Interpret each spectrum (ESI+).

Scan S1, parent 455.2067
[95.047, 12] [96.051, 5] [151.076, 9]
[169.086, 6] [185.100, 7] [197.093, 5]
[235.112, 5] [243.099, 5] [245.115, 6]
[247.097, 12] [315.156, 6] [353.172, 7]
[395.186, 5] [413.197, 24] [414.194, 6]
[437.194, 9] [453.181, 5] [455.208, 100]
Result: Ion formula probably C26H31O7+. A better scan would help confirm this. Observed at 252 s.

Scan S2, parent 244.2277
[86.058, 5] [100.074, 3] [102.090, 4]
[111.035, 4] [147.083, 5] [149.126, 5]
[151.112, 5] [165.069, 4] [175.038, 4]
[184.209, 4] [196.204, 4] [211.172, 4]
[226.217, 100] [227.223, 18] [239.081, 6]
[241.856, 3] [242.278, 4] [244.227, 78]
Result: Likely formula C14H29NO2 ([M+H]+, ion C14H30NO2+). A better scan would help confirm this. (p = 0.77). Observed at 254 s.
Chance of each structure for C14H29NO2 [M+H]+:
- 3-dehydrotetradecasphinganine, CCCCCCCCCCCC(=O)C(N)CO, p=0.08
- CCCCCCC(O)CCCN1CCOCC1 (in silico), p=0.03
- other, p=0.89
Peaks:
- 244.227 precursor
- 226.217 C14H28NO+ loss of H2O
- 102.090 C5H12NO+

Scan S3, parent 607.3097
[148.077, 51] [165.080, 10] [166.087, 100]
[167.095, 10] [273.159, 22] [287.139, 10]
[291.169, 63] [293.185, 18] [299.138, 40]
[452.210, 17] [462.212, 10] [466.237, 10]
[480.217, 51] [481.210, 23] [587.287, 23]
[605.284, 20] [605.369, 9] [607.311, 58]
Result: Ion formula probably C33H43N4O7+. A better scan would help confirm this. (p = 0.79). Observed at 254 s.
Peaks:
- 607.311 precursor
- 480.217 C31H30NO4+
- 466.237 C31H32NO3+
- 299.138 C17H19N2O3+
- 293.185 C16H25N2O3+
- 291.169 C16H23N2O3+
- 287.139 C16H19N2O3+
- 273.159 C16H21N2O2+

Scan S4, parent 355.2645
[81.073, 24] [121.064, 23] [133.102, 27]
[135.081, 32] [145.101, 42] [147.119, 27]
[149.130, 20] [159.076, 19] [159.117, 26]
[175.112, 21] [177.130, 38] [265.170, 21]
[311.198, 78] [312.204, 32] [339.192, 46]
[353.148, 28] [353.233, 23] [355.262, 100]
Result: Ion formula probably C24H35O2+. Much of the strong signal is not assigned to this ion. Observed at 252 s.

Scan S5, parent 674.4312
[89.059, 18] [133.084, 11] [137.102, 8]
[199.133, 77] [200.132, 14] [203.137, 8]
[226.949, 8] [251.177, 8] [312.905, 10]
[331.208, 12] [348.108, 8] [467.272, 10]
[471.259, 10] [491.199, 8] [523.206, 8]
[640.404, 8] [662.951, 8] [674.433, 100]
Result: Likely formula C31H60O14 ([M+NH4]+, ion C31H64NO14+). A better scan would help confirm this. (p = 0.71). Observed at 252 s.
Peaks:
- 674.433 precursor
- 199.133 C11H19O3+
- 89.059 C4H9O2+

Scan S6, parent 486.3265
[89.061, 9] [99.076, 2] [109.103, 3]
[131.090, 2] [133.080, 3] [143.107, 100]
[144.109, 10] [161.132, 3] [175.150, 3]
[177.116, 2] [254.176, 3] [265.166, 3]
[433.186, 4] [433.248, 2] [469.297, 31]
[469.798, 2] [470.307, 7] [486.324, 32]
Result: Ion formula probably C22H48NO10+. Another ion of the same compound would help confirm this. (p = 0.73). Observed at 256 s.
Peaks:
- 486.324 precursor
- 469.297 C22H45O10+ loss of NH3
- 143.107 C8H15O2+

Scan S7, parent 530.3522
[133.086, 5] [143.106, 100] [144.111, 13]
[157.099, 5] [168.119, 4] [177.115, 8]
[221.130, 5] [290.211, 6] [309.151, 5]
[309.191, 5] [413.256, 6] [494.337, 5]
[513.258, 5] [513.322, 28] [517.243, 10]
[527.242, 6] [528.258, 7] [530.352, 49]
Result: [M+NH4]+ of C24H48O11; best candidate, uncertain: CCCCCC(=O)OCCOCCOCCOCCOCCOCCOCCOCCOCCO. A better scan would help confirm this. (p = 0.67). Observed at 259 s.
Chance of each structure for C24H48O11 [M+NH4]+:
- CCCCCC(=O)OCCOCCOCCOCCOCCOCCOCCOCCOCCO, p=0.67
- other, p=0.33
Peaks:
- 530.352 precursor
- 309.191 C14H29O7+
- 290.211 C18H28NO2+
- 143.106 C8H15O2+
- 133.086 C6H13O3+

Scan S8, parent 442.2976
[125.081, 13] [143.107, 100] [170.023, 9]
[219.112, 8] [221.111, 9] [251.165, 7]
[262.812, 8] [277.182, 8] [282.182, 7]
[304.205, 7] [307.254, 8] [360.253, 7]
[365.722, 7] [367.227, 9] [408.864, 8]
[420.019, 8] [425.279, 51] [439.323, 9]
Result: Small ions: 143.107 C8H15O2+, 125.081 C5H9N4+. No confident formula. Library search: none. Observed at 254 s.

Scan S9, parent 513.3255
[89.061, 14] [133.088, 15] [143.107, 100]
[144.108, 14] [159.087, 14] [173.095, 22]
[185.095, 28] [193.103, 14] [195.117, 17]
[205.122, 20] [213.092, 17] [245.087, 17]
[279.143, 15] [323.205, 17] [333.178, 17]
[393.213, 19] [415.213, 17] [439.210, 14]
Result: Ion formula probably C24H49O11+. A better scan would help confirm this. Observed at 258 s.

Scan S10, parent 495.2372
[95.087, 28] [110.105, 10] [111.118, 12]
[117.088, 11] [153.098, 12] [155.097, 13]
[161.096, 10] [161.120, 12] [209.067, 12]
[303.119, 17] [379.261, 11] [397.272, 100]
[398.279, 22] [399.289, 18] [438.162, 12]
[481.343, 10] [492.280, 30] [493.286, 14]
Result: Ion formula probably C24H40NaO7S+. A better scan would help confirm this. Observed at 257 s.

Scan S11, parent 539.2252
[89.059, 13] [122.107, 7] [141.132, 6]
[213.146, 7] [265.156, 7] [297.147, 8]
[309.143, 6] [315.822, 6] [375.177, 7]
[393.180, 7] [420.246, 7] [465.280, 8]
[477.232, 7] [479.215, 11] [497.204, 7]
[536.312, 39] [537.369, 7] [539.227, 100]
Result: Ion formula probably C28H36NaO9+. A better scan would help confirm this. Observed at 259 s.

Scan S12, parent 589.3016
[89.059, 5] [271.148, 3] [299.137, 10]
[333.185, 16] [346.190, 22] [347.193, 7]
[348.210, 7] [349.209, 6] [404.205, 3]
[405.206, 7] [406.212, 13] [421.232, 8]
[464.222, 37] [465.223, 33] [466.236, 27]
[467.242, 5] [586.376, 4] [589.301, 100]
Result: Likely formula C33H40N4O6 ([M+H]+, ion C33H41N4O6+). (p = 0.83). Observed at 251 s.
Chance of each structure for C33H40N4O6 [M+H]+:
- CC=C1C(=CC2=NC(=Cc3[nH]c(CC4NC(=O)C(CC)=C4C)c(C)c3CCC(=O)O)C(CCC(=O)O)=C2C)NC(=O)C1C (in silico), p=0.13
- other, p=0.87
Peaks:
- 465.223 C28H33O6+
- 464.222 C31H30NO3+
- 421.232 C22H33N2O6+
- 406.212 C24H28N3O3+
- 405.206 C26H29O4+
- 404.205 C22H30NO6+
- 349.209 C14H29N4O6+
- 348.210 C24H28O2+•
- 346.190 C22H24N3O+
- 333.185 C23H25O2+
- 299.137 C17H19N2O3+
- 271.148 C21H19+

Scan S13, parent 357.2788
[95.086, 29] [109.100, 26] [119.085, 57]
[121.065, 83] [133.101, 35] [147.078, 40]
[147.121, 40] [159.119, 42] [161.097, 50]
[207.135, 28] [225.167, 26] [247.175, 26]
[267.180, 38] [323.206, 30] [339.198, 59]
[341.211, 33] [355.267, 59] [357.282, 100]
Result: Small ions: 133.101 C10H13+, 121.065 C8H9O+, 119.085 C9H11+, 109.100 C8H13+, 95.086 C7H11+. No confident formula. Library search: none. Observed at 253 s.

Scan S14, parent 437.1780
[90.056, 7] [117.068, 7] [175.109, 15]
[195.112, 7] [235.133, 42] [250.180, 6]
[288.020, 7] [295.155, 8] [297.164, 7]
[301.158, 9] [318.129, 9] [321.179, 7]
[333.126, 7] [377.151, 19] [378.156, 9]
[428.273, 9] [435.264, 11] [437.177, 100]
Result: Ion formula probably C20H30NaO9+. A better scan would help confirm this. Observed at 254 s.

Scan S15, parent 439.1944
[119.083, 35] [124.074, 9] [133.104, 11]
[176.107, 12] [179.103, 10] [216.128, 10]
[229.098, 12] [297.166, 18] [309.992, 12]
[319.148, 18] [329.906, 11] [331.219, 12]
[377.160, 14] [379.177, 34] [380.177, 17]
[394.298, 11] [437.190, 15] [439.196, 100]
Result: No confident formula. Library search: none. Observed at 260 s.

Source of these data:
Organism: Homo sapiens
Acquired on: maXis impact HD
Preparation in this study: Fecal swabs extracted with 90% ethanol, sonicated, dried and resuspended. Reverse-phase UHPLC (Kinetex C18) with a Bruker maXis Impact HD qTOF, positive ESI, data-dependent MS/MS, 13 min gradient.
Extract: 90% ethanol-water
Material: stool (fecal swab)
Method: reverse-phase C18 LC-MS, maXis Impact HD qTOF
Project: American Gut Phase 1 - Metabolomics
